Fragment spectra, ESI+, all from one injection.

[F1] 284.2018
strong (>30%): 173.0837 [C11H11NO+•] 284.2008 [precursor]
medium (5-30%): 86.0966 [C5H12N+] 132.1022 144.0809 [C10H10N+] 174.0882 184.0757 [C12H10NO+] 186.0915 [C12H12NO+] 198.0914 [C13H12NO+]
weak (<5%): 200.1067 [C13H14NO+]
-> Tentatively 3-methyl-2-[(E)-non-2-enyl]-1H-quinolin-4-one, CCCCCCC=CCc1[nH]c2ccccc2c(=O)c1C (C19H25NO, [M+H]+). Confidence 0.62. tR 673 s.
Ranked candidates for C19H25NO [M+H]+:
  0.62 3-methyl-2-[(E)-non-2-enyl]-1H-quinolin-4-one, CCCCCCC=CCc1[nH]c2ccccc2c(=O)c1C
  0.06 2-methyl-3-[(Z)-non-2-enyl]-1H-quinolin-4-one, CCCCCCC=CCc1c(C)[nH]c2ccccc2c1=O
  0.32 other

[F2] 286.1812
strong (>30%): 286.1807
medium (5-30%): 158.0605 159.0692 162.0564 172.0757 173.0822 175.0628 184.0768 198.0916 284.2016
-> By mass alone: 172.0757 C11H10NO+. Formula: undetermined. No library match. tR 629 s.

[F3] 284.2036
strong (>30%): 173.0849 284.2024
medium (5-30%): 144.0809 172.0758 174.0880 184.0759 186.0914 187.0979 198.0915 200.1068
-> Formula: undetermined. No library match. tR 660 s.

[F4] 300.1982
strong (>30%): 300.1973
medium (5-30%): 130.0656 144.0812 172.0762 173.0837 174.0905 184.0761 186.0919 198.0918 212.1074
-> By mass alone: 144.0812 C10H10N+, 130.0656 C9H8N+. Formula: undetermined. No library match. tR 653 s.

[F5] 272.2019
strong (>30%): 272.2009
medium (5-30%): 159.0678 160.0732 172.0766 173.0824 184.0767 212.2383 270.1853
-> Likely 2-Nonylquinolin-4(1h)-One, CCCCCCCCCc1cc(=O)c2ccccc2[nH]1 or a close isomer (C18H25NO, [M+H]+). tR 630 s.

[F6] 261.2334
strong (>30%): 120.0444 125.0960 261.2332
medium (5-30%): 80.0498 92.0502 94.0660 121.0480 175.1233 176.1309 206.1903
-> By mass alone: 92.0502 C6H6N+, 80.0498 C5H6N+. Formula: undetermined. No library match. tR 637 s.

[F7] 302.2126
strong (>30%): 302.2115 [precursor]
medium (5-30%): 117.0704 [C9H9+] 158.0964 [C11H12N+] 186.0911 [C12H12NO+] 242.1891 266.1909 [C19H24N+] 284.2014 [C19H26NO+] 300.1937
weak (<5%): 115.0545 [C9H7+] 172.1133 [C12H14N+]
-> C19H28NO2+; most likely C19H27NO2 as [M+H]+. No structure assigned. Confidence 0.86. tR 595 s.

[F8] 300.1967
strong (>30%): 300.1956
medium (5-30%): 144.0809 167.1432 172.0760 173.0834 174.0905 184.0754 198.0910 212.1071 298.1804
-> By mass alone: 167.1432 C11H19O+, 144.0809 C10H10N+. Formula: undetermined. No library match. tR 684 s.

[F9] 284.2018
strong (>30%): 173.0834 [C11H11NO+•] 284.2005 [precursor]
medium (5-30%): 144.0812 [C10H10N+] 174.0883 184.0751 [C12H10NO+] 186.0916 [C12H12NO+] 198.0920 [C13H12NO+]
weak (<5%): 172.0755 [C11H10NO+] 187.0974 200.1089
-> Tentatively 3-methyl-2-[(E)-non-2-enyl]-1H-quinolin-4-one, CCCCCCC=CCc1[nH]c2ccccc2c(=O)c1C (C19H25NO, [M+H]+). Class: Quinolines and derivatives. Confidence 0.62. tR 684 s.
Ranked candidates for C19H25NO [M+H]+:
  0.62 3-methyl-2-[(E)-non-2-enyl]-1H-quinolin-4-one, CCCCCCC=CCc1[nH]c2ccccc2c(=O)c1C
  0.06 2-methyl-3-[(Z)-non-2-enyl]-1H-quinolin-4-one, CCCCCCC=CCc1c(C)[nH]c2ccccc2c1=O
  0.32 other

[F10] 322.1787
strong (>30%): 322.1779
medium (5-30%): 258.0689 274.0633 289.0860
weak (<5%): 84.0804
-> Composition C19H25NNaO2+; not identified further. This ion alone may not settle the call. tR 656 s.

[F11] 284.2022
strong (>30%): 173.0839 [C11H11NO+•] 284.2013 [precursor]
medium (5-30%): 144.0815 [C10H10N+] 174.0882 184.0762 [C12H10NO+] 186.0914 [C12H12NO+] 198.0919 [C13H12NO+]
weak (<5%): 172.0766 [C11H10NO+] 187.1002 200.1069 [C13H14NO+]
-> Tentatively 3-methyl-2-[(E)-non-2-enyl]-1H-quinolin-4-one, CCCCCCC=CCc1[nH]c2ccccc2c(=O)c1C (C19H25NO, [M+H]+). Confidence 0.62. tR 657 s.
Ranked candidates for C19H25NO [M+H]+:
  0.62 3-methyl-2-[(E)-non-2-enyl]-1H-quinolin-4-one, CCCCCCC=CCc1[nH]c2ccccc2c(=O)c1C
  0.06 2-methyl-3-[(Z)-non-2-enyl]-1H-quinolin-4-one, CCCCCCC=CCc1c(C)[nH]c2ccccc2c1=O
  0.32 other

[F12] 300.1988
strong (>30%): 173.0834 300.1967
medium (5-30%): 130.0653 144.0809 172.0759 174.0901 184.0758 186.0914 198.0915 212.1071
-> Formula: undetermined. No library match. tR 655 s.

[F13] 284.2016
strong (>30%): 173.0836 [C11H11NO+•] 284.2007 [precursor]
medium (5-30%): 86.0966 [C5H12N+] 132.1022 144.0810 [C10H10N+] 174.0877 184.0759 [C12H10NO+] 186.0919 [C12H12NO+] 198.0915 [C13H12NO+]
weak (<5%): 187.0983
-> Tentatively 3-methyl-2-[(E)-non-2-enyl]-1H-quinolin-4-one, CCCCCCC=CCc1[nH]c2ccccc2c(=O)c1C (C19H25NO, [M+H]+). Confidence 0.61. tR 674 s.
Ranked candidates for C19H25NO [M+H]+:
  0.61 3-methyl-2-[(E)-non-2-enyl]-1H-quinolin-4-one, CCCCCCC=CCc1[nH]c2ccccc2c(=O)c1C
  0.06 2-methyl-3-[(Z)-non-2-enyl]-1H-quinolin-4-one, CCCCCCC=CCc1c(C)[nH]c2ccccc2c1=O
  0.33 other

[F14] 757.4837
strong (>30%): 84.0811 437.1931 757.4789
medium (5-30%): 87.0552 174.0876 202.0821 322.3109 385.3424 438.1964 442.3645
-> By mass alone: 174.0876 C6H12N3O3+, 87.0552 C3H7N2O+, 84.0811 C5H10N+. Formula: undetermined. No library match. tR 647 s.

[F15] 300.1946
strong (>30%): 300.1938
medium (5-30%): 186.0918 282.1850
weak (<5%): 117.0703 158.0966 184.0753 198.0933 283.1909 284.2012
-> Composition C17H27NNaO2+; not identified further. This ion alone may not settle the call. tR 586 s.

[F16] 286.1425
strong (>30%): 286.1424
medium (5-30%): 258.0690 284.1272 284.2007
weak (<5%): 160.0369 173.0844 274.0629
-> C15H21NNaO3+; most likely C15H21NO3 as [M+Na]+. No structure assigned. tR 651 s.

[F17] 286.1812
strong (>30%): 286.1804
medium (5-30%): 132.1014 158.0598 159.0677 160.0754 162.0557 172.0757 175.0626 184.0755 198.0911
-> Formula: undetermined. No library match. tR 624 s.

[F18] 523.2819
strong (>30%): 120.0448 [C7H6NO+] 125.0968 [C8H13O+] 262.1444 [C15H20NO3+]
medium (5-30%): 121.0481 263.1497 523.2789 [precursor]
weak (<5%): 261.2342
-> Ion formula probably C30H39N2O6+. Class: Benzene and substituted derivatives. Confidence 0.80. tR 641 s.

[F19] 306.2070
strong (>30%): 166.0500 [C8H8NO3+] 306.2063 [precursor]
medium (5-30%): 167.0530 184.0604
-> Ion formula probably C18H28NO3+. Confidence 0.76. tR 624 s.

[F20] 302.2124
strong (>30%): 302.2120 [precursor]
medium (5-30%): 117.0702 [C9H9+] 158.0977 [C11H12N+] 186.0919 [C12H12NO+] 199.0986 242.1907 [C17H24N+] 266.1924 284.2009 [C19H26NO+] 300.1935
weak (<5%): 260.2024 [C17H26NO+]
-> C19H28NO2+; most likely C19H27NO2 as [M+H]+. No structure assigned. Confidence 0.85. tR 593 s.

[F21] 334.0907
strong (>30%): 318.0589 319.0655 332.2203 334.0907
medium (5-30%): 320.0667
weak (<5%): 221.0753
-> C20H16NO2S+; most likely C20H15NO2S as [M+H]+. No structure assigned. tR 677 s.

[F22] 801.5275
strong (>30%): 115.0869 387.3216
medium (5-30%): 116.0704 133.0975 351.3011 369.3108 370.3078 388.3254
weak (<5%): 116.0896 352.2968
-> By mass alone: 133.0975 C5H13N2O2+, 116.0704 C5H10NO2+, 115.0869 C5H11N2O+. Formula: undetermined. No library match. tR 614 s.

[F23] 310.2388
strong (>30%): 120.0445 [C7H6NO+] 236.2006 [C15H26NO+] 292.2270 [C18H30NO2+] 308.2048 310.2376 [precursor]
medium (5-30%): 138.0550 [C7H8NO2+] 138.0919 [C8H12NO+] 196.0802 204.1742 [C14H22N+] 237.2045
-> C18H32NO3+; most likely C18H31NO3 as [M+H]+. No structure assigned. Confidence 0.83. tR 616 s.

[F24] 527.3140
strong (>30%): 120.0449 [C7H6NO+] 264.1599 [C15H22NO3+]
medium (5-30%): 121.0482 138.0556 [C7H8NO2+] 265.1643
weak (<5%): 127.1121 [C8H15O+]
-> Ion formula probably C30H43N2O6+. Confidence 0.81. tR 651 s.
Ranked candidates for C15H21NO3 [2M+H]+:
  0.26 N-octanoylanthranilic acid, CCCCCCCC(=O)Nc1ccccc1C(=O)O
  0.05 octanoyl 2-aminobenzoate, CCCCCCCC(=O)OC(=O)c1ccccc1N
  0.69 other

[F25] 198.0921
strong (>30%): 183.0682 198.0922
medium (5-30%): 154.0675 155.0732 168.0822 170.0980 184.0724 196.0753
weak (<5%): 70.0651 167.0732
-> C13H12NO+; most likely C13H11NO as [M+H]+. No structure assigned. tR 654 s.

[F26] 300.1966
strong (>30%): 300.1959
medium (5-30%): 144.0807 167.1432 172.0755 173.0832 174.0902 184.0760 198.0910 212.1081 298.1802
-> By mass alone: 167.1432 C11H19O+, 144.0807 C10H10N+. Formula: undetermined. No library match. tR 683 s.

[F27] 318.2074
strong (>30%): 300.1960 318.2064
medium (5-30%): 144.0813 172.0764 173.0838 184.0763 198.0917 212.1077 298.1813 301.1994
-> Precursor loses H2O to 300.1960. Tentative formulas, best first: C19H28NO3+ (score 0.96, explains 48%). If right, neutral C19H27NO3, [M+H]+. Assuming C19H28NO3+: main product ions: 300.1960 C19H26NO2+, 172.0764 C11H10NO+, 144.0813 C10H10N+. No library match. tR 591 s.

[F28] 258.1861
strong (>30%): 173.0837 [C11H11NO+•] 258.1853 [precursor]
medium (5-30%): 174.0878 186.0918 [C12H12NO+ (*CCc1[nH]c2ccccc2c(=O)c1C)]
weak (<5%): 144.0813 [C10H10N+] 187.0978
-> Likely HMHQ, CCCCCCCc1[nH]c2ccccc2c(=O)c1C (C17H23NO, [M+H]+). Confidence 0.83. tR 588 s.
Ranked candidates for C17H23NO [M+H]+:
  0.83 HMHQ, CCCCCCCc1[nH]c2ccccc2c(=O)c1C
  0.17 other

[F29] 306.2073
strong (>30%): 166.0502 [C8H8NO3+] 306.2059 [precursor]
medium (5-30%): 167.0527 184.0610
weak (<5%): 110.0617 138.0553 [C7H8NO2+]
-> Ion formula probably C18H28NO3+. Confidence 0.76. tR 627 s.

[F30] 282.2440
strong (>30%): 99.0443 [C5H7O2+] 282.2428 [precursor]
medium (5-30%): 86.0966 [C5H12N+] 132.1021 [C6H14NO2+] 184.2059 [C12H26N+]
weak (<5%): 71.0496 [C4H7O+] 83.0492 [C5H7O+] 100.0468 185.2090
-> Ion formula probably C17H32NO2+. Confidence 0.87. tR 627 s.

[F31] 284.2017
strong (>30%): 173.0838 [C11H11NO+•] 284.2009 [precursor]
medium (5-30%): 86.0966 [C5H12N+] 132.1019 144.0809 [C10H10N+] 174.0879 184.0760 [C12H10NO+] 186.0914 [C12H12NO+] 198.0914 [C13H12NO+]
weak (<5%): 172.0761 [C11H10NO+]
-> Tentatively 3-methyl-2-[(E)-non-2-enyl]-1H-quinolin-4-one, CCCCCCC=CCc1[nH]c2ccccc2c(=O)c1C (C19H25NO, [M+H]+). Confidence 0.62. tR 676 s.
Ranked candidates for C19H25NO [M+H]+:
  0.62 3-methyl-2-[(E)-non-2-enyl]-1H-quinolin-4-one, CCCCCCC=CCc1[nH]c2ccccc2c(=O)c1C
  0.06 2-methyl-3-[(Z)-non-2-enyl]-1H-quinolin-4-one, CCCCCCC=CCc1c(C)[nH]c2ccccc2c1=O
  0.32 other

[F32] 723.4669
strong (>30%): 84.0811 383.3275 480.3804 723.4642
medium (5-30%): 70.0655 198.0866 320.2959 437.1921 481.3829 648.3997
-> By mass alone: 84.0811 C5H10N+, 70.0655 C4H8N+. Formula: undetermined. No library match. tR 623 s.

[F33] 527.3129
strong (>30%): 120.0449 [C7H6NO+] 264.1598 [C15H22NO3+]
medium (5-30%): 121.0478 138.0555 [C7H8NO2+]
weak (<5%): 127.1125 [C8H15O+] 265.1631
-> Ion formula probably C30H43N2O6+. Confidence 0.81. tR 654 s.
Ranked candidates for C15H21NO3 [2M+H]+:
  0.26 N-octanoylanthranilic acid, CCCCCCCC(=O)Nc1ccccc1C(=O)O
  0.05 octanoyl 2-aminobenzoate, CCCCCCCC(=O)OC(=O)c1ccccc1N
  0.69 other

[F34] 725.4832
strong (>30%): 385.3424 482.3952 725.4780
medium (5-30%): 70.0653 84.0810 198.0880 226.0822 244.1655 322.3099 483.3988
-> By mass alone: 84.0810 C5H10N+, 70.0653 C4H8N+. Formula: undetermined. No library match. tR 666 s.

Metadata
Organism or sample type: Burkholderia
MS platform: impact
Sample metadata: strain: Burkholderia multivorans CF-1; extract: solid-phase extraction; time: 24 h; medium: LB
Data set: Burkholderia trimethoprim LB
